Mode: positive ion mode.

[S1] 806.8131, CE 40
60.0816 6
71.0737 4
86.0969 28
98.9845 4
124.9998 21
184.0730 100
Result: Low-mass fragments fit 86.0969 C5H12N+, 60.0816 C3H10N+. The spectrum may be mixed. RT 6.3 min.

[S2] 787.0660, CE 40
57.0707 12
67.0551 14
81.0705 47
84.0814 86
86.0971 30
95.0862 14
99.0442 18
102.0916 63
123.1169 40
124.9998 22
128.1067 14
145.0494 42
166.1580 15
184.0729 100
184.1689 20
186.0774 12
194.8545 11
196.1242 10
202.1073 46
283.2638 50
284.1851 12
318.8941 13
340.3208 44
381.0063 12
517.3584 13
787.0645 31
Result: Low-mass fragments fit 123.1169 C9H15+, 95.0862 C7H11+, 86.0971 C5H12N+, 84.0814 C5H10N+, 81.0705 C6H9+, 67.0551 C5H7+, 57.0707 C4H9+. Possible markers: 84.0814 (lysine or pipecolate immonium). RT 6.3 min.

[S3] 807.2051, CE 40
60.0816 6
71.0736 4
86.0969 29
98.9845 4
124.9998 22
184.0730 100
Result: Low-mass fragments fit 86.0969 C5H12N+, 60.0816 C3H10N+. The spectrum may be mixed. RT 6.3 min.

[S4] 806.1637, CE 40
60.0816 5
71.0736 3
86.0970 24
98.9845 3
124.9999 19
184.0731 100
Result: Low-mass fragments fit 86.0970 C5H12N+, 60.0816 C3H10N+. RT 6.3 min.

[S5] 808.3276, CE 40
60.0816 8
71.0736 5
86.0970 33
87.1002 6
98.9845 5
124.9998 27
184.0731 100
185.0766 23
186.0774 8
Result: Low-mass fragments fit 86.0970 C5H12N+, 60.0816 C3H10N+. The spectrum may be mixed. RT 6.3 min.

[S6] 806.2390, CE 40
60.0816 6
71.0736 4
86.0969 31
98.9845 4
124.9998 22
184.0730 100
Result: Low-mass fragments fit 86.0969 C5H12N+, 60.0816 C3H10N+. The spectrum may be mixed. RT 6.3 min.

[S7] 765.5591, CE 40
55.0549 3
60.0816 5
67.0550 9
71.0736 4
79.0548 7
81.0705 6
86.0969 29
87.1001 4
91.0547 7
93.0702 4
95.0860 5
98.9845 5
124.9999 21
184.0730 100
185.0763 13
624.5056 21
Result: Probably PC O-36:6, C44H78NO7P, as [M+H]+. What was isolated is the M+1 isotope of that ion. (p = 0.84) The spectrum may be mixed. RT 6.3 min.

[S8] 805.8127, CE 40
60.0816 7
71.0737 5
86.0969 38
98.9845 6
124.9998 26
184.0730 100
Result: Low-mass fragments fit 86.0969 C5H12N+, 60.0816 C3H10N+. The spectrum may be mixed. RT 6.3 min.

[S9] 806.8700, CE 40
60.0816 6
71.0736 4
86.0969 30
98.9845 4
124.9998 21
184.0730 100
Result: Low-mass fragments fit 86.0969 C5H12N+, 60.0816 C3H10N+. The spectrum may be mixed. RT 6.3 min.

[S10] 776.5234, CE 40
55.0551 3
60.0816 6 C3H10N+
67.0551 7 C5H7+
71.0736 4
79.0546 6 C6H7+
81.0705 4 C6H9+
86.0970 31 C5H12N+
91.0547 6 C7H7+
93.0703 4
98.9845 3
124.9999 22 C2H6O4P+
184.0731 100
635.5032 23
Result: Ion formula C44H75NO8P+; adduct and structure open. A better scan would help confirm this. (p = 0.95) The spectrum may be mixed. RT 6.3 min.

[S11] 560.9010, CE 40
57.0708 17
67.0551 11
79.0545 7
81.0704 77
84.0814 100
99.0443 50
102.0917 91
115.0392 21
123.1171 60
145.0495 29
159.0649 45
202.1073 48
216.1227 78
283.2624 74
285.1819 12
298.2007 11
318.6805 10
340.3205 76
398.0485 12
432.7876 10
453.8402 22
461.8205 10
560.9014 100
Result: Low-mass fragments fit 123.1171 C9H15+, 115.0392 C5H7O3+, 84.0814 C5H10N+, 81.0704 C6H9+, 79.0545 C6H7+, 67.0551 C5H7+, 57.0708 C4H9+. Possible markers: 84.0814 (lysine or pipecolate immonium). RT 6.3 min.

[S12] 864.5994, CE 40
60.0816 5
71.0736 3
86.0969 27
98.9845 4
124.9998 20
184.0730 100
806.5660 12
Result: Low-mass fragments fit 86.0969 C5H12N+, 60.0816 C3H10N+. The spectrum may be mixed. RT 6.3 min.

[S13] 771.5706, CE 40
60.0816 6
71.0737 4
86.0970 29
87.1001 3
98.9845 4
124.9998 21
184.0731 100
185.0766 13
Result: Low-mass fragments fit 86.0970 C5H12N+, 60.0816 C3H10N+. RT 6.3 min.

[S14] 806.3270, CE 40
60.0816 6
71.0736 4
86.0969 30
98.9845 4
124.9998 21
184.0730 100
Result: Low-mass fragments fit 86.0969 C5H12N+, 60.0816 C3H10N+. The spectrum may be mixed. RT 6.3 min.

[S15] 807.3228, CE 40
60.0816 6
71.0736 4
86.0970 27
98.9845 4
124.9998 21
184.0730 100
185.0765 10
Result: Low-mass fragments fit 86.0970 C5H12N+, 60.0816 C3H10N+. The spectrum may be mixed. RT 6.3 min.

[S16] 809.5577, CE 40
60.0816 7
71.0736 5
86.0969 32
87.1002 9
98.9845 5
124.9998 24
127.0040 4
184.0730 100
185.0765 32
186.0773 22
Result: Low-mass fragments fit 86.0969 C5H12N+, 60.0816 C3H10N+. The spectrum may be mixed. RT 6.3 min.

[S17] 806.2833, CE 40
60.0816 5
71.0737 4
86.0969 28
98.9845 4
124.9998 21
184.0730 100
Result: Low-mass fragments fit 86.0969 C5H12N+, 60.0816 C3H10N+. The spectrum may be mixed. RT 6.3 min.

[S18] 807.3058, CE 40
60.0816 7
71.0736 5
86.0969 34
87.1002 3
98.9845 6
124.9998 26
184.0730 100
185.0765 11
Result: Low-mass fragments fit 86.0969 C5H12N+, 60.0816 C3H10N+. The spectrum may be mixed. RT 6.3 min.

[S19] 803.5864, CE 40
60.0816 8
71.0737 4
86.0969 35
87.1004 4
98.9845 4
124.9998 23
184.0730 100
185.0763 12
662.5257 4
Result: Low-mass fragments fit 86.0969 C5H12N+, 60.0816 C3H10N+. RT 6.3 min.

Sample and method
Source: Mus musculus
Acquired on: Thermo Q Exactive Plus Orbitrap
Time: 2 weeks post-surgery
Method: positive ion mode, reversed phase C18
Genotype: Fgf21 floxed control (wild type)
Material: heart
Treatment: transverse aortic constriction
Sample: sample source: Heart
Title: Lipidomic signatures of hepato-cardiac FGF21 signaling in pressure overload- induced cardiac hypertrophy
